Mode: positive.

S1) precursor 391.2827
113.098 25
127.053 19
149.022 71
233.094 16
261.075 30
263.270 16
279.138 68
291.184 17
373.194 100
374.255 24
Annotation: Ion formula probably C24H39O4+. Much of the strong signal is not assigned to this ion. Eluted at 799 s.

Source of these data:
Sample origin: Mus musculus
Instrument: LTQ Orbitrap Velos
Study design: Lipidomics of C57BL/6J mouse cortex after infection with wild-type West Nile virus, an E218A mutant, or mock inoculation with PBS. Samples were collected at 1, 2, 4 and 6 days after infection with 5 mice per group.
Material: brain cortex
Time: 4 days
Strain: C57BL/6J
Extract: MPLEx chloroform/methanol, lipid phase
Method: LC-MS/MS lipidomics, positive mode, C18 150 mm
Treatment: mock (PBS)
Data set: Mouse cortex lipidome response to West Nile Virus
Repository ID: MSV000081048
